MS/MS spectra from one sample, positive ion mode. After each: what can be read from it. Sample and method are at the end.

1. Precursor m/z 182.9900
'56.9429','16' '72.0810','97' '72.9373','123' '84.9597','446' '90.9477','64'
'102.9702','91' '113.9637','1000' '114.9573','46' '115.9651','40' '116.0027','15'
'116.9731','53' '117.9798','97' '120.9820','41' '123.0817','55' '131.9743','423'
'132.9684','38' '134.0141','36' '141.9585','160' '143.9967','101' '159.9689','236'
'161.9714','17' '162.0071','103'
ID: Likely inorganic or metal-containing ion. Retention time: 165 s.

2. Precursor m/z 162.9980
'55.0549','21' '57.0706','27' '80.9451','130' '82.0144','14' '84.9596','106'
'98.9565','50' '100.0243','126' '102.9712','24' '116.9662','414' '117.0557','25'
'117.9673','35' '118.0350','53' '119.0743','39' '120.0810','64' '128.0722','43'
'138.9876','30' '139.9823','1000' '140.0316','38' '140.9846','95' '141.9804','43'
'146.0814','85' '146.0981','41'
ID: Likely inorganic or metal-containing ion. A better scan would help confirm this. Retention time: 161 s.

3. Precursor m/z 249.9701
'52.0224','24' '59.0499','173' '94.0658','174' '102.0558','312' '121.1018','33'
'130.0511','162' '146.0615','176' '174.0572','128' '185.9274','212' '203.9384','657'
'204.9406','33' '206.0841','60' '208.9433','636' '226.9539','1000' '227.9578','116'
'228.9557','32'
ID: Likely inorganic or metal-containing ion. A better scan would help confirm this. Retention time: 150 s.

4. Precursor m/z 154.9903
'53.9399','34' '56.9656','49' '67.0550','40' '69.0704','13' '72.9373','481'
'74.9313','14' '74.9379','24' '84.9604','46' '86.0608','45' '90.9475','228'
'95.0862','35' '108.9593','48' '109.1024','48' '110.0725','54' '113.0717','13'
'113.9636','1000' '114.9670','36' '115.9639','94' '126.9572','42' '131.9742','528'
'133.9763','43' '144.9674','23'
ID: Likely inorganic or metal-containing ion. Retention time: 164 s.

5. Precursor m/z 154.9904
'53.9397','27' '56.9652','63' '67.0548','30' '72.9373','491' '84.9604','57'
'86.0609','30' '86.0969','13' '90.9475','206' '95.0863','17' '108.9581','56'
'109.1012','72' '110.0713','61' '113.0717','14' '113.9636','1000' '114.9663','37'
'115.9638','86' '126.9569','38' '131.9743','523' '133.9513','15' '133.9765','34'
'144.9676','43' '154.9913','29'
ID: Likely inorganic or metal-containing ion. Retention time: 153 s.

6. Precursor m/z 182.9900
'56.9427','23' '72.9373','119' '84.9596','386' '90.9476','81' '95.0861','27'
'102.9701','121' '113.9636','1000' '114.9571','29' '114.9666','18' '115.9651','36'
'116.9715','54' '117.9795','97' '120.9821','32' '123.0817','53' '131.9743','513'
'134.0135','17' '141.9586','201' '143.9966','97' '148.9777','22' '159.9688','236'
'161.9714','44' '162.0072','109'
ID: Likely inorganic or metal-containing ion. Retention time: 154 s.

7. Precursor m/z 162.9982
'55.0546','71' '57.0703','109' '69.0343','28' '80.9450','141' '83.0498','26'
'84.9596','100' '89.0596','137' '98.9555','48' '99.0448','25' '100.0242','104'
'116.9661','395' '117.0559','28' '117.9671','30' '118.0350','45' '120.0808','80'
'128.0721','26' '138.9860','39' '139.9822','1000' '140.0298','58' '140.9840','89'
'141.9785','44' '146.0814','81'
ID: Likely inorganic or metal-containing ion. Retention time: 150 s.

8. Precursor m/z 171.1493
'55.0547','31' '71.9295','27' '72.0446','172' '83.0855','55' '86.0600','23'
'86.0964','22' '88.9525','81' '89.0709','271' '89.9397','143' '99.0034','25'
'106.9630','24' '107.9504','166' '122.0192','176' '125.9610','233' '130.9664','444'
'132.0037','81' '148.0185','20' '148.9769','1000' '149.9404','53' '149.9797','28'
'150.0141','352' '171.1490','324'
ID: Tentative composition C9H19N2O+. A better scan would help confirm this. Some main peaks are unassigned, so the spectrum may be mixed. Retention time: 163 s.

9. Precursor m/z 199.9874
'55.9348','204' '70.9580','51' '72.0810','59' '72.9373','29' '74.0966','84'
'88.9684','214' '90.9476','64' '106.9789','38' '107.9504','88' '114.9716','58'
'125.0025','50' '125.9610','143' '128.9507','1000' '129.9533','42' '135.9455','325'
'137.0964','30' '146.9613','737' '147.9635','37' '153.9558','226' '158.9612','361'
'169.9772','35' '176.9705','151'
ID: Likely inorganic or metal-containing ion. Retention time: 169 s.

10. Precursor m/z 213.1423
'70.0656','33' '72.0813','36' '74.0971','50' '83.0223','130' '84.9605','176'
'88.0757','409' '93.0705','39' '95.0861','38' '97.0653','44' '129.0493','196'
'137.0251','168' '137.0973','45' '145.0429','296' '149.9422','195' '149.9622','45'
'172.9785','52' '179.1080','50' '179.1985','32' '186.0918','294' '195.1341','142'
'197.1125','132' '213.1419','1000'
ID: Small ions: 95.0861 C7H11+, 93.0705 C7H9+, 74.0971 C4H12N+, 72.0813 C4H10N+, 70.0656 C4H8N+. No confident formula. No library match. Retention time: 160 s.

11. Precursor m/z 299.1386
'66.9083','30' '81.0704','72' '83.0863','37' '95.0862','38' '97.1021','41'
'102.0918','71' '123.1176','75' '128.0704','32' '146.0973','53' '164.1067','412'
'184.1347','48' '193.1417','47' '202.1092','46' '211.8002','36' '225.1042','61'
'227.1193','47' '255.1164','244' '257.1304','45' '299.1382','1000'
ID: Tentative composition C17H19N2O3+. A better scan would help confirm this. Retention time: 162 s.
Peaks:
m/z 81.0704 C6H9+
m/z 83.0863 C6H11+
m/z 95.0862 C7H11+
m/z 97.1021 C7H13+
m/z 102.0918 C5H12NO+
m/z 123.1176 C9H15+
m/z 128.0704 C6H10NO2+
m/z 146.0973 C10H12N+
m/z 164.1067 C10H14NO+
m/z 202.1092 C12H14N2O+•
m/z 299.1382 C17H19N2O3+ (precursor)

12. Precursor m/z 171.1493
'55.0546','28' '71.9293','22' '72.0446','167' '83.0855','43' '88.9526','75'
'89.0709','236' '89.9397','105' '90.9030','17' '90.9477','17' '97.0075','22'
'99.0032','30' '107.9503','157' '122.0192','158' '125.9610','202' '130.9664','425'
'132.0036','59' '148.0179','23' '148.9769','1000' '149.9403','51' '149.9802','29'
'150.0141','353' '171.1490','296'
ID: Tentative composition C9H19N2O+. A better scan would help confirm this. Some main peaks are unassigned, so the spectrum may be mixed. Retention time: 152 s.

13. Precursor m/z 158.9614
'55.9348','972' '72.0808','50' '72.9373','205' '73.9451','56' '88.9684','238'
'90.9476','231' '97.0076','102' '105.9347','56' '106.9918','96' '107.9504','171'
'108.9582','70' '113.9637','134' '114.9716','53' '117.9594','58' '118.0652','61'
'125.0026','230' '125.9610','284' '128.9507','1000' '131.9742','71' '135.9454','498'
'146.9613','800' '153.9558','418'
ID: Likely inorganic or metal-containing ion. Retention time: 160 s.

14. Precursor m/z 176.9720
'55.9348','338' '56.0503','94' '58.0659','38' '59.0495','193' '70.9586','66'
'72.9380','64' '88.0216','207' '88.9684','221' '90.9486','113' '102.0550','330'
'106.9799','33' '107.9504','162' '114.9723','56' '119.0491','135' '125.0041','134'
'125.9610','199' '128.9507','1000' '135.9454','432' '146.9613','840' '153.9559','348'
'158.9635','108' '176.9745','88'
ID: Likely inorganic or metal-containing ion. Retention time: 163 s.

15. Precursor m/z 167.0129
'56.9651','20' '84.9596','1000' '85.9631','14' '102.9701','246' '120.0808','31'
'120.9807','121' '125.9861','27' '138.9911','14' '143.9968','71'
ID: Likely inorganic or metal-containing ion. Retention time: 151 s.

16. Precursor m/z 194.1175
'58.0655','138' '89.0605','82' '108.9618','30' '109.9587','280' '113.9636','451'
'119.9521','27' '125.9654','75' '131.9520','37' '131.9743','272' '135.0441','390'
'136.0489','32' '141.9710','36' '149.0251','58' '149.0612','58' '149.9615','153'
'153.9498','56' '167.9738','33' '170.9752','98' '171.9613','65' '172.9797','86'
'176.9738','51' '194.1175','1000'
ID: Tentative composition C11H16NO2+. Retention time: 171 s.

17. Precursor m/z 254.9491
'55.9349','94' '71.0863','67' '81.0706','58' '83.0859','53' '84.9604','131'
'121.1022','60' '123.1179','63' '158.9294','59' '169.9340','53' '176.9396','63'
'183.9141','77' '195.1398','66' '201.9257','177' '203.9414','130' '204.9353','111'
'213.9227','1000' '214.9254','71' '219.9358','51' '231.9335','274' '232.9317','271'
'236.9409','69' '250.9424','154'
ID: Likely inorganic or metal-containing ion. Retention time: 158 s.

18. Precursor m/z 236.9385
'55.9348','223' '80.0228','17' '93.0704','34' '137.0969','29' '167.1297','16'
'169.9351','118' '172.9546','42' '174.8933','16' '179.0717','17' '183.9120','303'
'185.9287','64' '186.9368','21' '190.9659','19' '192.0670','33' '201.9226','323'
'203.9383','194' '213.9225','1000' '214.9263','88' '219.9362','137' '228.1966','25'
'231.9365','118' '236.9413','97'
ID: Likely inorganic or metal-containing ion. Retention time: 151 s.

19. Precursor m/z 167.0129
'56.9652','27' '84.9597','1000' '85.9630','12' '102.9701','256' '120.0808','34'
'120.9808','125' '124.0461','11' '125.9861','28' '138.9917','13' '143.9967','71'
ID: Likely inorganic or metal-containing ion. Retention time: 171 s.

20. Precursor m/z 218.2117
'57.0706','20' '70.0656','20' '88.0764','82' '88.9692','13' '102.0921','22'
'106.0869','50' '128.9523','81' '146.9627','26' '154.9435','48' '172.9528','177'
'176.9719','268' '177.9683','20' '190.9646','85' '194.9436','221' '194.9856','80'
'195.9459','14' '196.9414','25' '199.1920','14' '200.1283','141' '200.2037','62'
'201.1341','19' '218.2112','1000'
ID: The ion is C12H28NO2+. A better scan would help confirm this. Retention time: 164 s.

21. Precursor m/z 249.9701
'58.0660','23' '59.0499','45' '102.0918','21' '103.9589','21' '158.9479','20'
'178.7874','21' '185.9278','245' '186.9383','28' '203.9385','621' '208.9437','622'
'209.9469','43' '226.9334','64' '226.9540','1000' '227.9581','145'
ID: Likely inorganic or metal-containing ion. Retention time: 162 s.

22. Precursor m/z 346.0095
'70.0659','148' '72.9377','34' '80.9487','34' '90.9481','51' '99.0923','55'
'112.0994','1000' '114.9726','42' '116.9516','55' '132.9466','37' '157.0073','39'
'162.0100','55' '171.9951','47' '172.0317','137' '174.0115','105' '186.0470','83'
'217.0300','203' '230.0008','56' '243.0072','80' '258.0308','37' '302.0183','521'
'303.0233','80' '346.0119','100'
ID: Reads as iron adduct ion (FeC10H14N2O8+). A better scan would help confirm this. Retention time: 156 s.

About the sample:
Species: Homo sapiens
MS platform: Q Exactive
Preparation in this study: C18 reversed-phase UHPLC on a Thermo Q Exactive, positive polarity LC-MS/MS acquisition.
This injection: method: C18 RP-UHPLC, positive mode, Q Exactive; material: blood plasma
Study: ONR HumanStudy
MassIVE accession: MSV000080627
